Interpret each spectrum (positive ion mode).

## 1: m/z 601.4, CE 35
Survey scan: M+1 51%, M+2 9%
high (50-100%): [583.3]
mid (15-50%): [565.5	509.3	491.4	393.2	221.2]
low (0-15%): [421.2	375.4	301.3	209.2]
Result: Best ion formula, uncertain: C40H57O4+. The call may need more than this one scan. Observed at 45.4 min.

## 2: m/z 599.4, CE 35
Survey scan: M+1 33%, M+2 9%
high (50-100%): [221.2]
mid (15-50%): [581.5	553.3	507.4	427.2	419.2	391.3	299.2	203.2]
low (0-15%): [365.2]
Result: Best ion formula, uncertain: C40H55O4+. The call may need more than this one scan. Observed at 40.4 min.

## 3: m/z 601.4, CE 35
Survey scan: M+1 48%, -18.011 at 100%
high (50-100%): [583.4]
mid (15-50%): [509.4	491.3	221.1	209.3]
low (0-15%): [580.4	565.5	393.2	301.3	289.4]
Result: Best ion formula, uncertain: C40H57O4+. The call may need more than this one scan. Observed at 52.3 min.

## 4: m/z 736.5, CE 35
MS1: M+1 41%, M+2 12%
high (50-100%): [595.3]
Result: Best ion formula, uncertain: C41H71NO8P+. The call may need more than this one scan. Observed at 38.7 min.

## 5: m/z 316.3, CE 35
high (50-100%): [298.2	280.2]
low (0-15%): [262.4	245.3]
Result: Best ion formula, uncertain: C18H38NO3+. The call may need more than this one scan. Observed at 32.4 min.

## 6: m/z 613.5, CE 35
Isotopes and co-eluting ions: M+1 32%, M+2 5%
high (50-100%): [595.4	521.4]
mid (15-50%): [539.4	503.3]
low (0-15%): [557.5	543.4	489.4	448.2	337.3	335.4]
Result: Best ion formula, uncertain: C39H65O5+. The call may need more than this one scan. Observed at 54.4 min.

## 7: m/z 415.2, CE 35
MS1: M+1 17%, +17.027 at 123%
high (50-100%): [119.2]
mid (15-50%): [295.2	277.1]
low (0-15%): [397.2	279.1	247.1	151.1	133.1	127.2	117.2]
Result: Best ion formula, uncertain: C24H31O6+. The call may need more than this one scan. Observed at 40.2 min.

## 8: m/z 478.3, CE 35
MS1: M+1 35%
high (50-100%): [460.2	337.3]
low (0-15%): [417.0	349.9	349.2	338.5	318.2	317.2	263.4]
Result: Best ion formula, uncertain: C23H45NO7P+. The call may need more than this one scan. Observed at 39.8 min.

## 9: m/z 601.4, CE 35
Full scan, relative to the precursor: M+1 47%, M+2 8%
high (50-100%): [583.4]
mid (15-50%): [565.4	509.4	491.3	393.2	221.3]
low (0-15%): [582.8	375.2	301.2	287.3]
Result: Best ion formula, uncertain: C40H57O4+. The call may need more than this one scan. Observed at 46.8 min.

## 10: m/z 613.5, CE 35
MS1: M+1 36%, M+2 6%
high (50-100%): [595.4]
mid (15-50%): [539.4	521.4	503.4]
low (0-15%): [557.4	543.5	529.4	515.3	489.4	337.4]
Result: Best ion formula, uncertain: C39H65O5+. The call may need more than this one scan. Observed at 43.3 min.

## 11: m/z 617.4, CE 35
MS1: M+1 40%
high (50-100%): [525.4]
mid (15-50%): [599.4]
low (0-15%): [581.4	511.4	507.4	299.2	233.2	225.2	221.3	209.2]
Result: Best ion formula, uncertain: C40H57O5+. The call may need more than this one scan. Observed at 35.8 min.

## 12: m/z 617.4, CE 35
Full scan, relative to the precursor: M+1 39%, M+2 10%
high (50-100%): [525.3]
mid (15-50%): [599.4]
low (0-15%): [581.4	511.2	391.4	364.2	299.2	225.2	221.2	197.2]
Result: Best ion formula, uncertain: C40H57O5+. The call may need more than this one scan. Observed at 35.2 min.

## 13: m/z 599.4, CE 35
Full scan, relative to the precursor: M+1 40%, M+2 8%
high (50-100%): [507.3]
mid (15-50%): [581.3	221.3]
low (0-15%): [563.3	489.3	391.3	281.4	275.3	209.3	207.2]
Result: Best ion formula, uncertain: C40H55O4+. The call may need more than this one scan. Observed at 53.6 min.

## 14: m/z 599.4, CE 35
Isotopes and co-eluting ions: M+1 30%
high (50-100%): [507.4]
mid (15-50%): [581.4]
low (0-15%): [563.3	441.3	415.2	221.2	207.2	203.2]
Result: Best ion formula, uncertain: C40H55O4+. The call may need more than this one scan. Observed at 38.2 min.

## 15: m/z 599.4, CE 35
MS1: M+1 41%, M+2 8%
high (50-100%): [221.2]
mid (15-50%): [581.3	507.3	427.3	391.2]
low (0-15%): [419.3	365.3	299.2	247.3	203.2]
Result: Best ion formula, uncertain: C40H55O4+. The call may need more than this one scan. Observed at 39.7 min.

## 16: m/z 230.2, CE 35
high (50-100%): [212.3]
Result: Best ion formula, uncertain: C14H32NO+. The call may need more than this one scan. Observed at 33.2 min.

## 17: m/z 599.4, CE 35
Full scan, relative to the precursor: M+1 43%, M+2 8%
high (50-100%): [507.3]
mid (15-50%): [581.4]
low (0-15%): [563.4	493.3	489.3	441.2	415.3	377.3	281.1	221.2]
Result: Best ion formula, uncertain: C40H55O4+. The call may need more than this one scan. Observed at 37.1 min.

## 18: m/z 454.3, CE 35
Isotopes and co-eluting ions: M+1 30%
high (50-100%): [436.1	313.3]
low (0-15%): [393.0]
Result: Best ion formula, uncertain: C21H45NO7P+. The call may need more than this one scan. Observed at 41.8 min.

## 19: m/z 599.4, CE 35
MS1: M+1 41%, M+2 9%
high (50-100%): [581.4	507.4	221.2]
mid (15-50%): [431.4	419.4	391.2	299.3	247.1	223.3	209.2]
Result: Best ion formula, uncertain: C40H55O4+. The call may need more than this one scan. Observed at 53.2 min.

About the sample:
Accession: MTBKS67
